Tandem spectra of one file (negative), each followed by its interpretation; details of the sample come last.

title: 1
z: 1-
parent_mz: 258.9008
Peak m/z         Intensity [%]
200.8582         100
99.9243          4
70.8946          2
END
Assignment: Reads as inorganic or metal-containing ion. A better scan would help confirm this. Observed at 6.5 min. Energy setting: 21.5.

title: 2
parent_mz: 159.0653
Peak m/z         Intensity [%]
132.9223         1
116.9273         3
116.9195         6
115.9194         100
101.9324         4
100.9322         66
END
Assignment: Reads as inorganic or metal-containing ion. The spectrum may be mixed. Observed at 6.5 min. Energy setting: 21.5.

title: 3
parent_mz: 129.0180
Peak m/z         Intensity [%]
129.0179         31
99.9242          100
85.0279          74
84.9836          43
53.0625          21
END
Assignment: Reads as inorganic or metal-containing ion. A better scan would help confirm this. The spectrum may be mixed. Observed at 6.5 min. Energy setting: 21.5.

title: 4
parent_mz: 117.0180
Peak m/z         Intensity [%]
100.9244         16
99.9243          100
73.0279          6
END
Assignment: Reads as inorganic or metal-containing ion. The spectrum may be mixed. Observed at 6.5 min. Energy setting: 21.5.

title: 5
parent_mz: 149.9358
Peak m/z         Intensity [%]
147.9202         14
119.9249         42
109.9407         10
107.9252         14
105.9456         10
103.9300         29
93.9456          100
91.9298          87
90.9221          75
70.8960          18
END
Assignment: Reads as inorganic or metal-containing ion. Observed at 6.5 min. Energy setting: 21.5.

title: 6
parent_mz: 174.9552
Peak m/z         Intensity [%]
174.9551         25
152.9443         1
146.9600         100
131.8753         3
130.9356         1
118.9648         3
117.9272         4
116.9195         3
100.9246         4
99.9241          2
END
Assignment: Reads as inorganic or metal-containing ion. Observed at 6.5 min. Energy setting: 21.5.

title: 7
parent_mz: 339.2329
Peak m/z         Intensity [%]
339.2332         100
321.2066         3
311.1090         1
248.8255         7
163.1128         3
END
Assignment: Best ion formula, uncertain: C23H31O2-. Observed at 6.5 min. Energy setting: 21.5.

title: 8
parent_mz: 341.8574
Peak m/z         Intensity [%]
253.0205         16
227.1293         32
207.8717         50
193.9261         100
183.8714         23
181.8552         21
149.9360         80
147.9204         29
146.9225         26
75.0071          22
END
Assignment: Reads as inorganic or metal-containing ion. Observed at 6.5 min. Energy setting: 21.5.

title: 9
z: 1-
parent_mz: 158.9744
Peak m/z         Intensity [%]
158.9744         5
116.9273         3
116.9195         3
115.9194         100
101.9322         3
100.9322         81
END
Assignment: Reads as inorganic or metal-containing ion. Observed at 6.5 min. Energy setting: 21.5.

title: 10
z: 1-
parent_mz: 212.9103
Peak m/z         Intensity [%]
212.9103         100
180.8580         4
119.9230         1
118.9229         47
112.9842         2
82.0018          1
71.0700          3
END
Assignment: Reads as inorganic or metal-containing ion. Observed at 6.5 min. Energy setting: 21.5.

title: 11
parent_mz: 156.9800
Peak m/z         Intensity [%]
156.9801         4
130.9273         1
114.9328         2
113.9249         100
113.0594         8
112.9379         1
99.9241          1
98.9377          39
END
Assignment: Reads as inorganic or metal-containing ion. Observed at 6.5 min. Energy setting: 21.5.

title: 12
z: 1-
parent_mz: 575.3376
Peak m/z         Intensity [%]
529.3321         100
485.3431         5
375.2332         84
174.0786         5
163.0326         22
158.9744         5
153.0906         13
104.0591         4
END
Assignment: Mass differences fit CH2O2 to 529.3321. Observed at 6.5 min. Energy setting: 21.5.

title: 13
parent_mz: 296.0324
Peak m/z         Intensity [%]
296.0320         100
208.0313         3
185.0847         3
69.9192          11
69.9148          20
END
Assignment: Reads as inorganic or metal-containing ion. Observed at 6.5 min. Energy setting: 21.5.

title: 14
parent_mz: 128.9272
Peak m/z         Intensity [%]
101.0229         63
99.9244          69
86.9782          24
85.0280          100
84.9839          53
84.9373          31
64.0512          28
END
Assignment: Reads as inorganic or metal-containing ion. A better scan would help confirm this. The spectrum may be mixed. Observed at 6.6 min. Energy setting: 21.5.

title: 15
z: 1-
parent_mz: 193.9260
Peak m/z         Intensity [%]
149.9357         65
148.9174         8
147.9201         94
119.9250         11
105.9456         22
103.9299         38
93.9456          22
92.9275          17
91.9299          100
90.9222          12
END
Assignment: Reads as inorganic or metal-containing ion. Observed at 6.6 min. Energy setting: 21.5.

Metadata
Source: Solanum lycopersicum
Acquired on: Thermo Q Exactive Plus Orbitrap
Study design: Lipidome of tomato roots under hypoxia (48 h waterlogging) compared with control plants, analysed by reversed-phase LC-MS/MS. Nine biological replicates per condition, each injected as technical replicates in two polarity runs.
Sample metadata: method: C30 reversed phase, negative mode; strain: Moneymaker; treatment: control (no waterlogging); extract: isopropanol/chloroform/methanol lipid extraction; material: roots
Study: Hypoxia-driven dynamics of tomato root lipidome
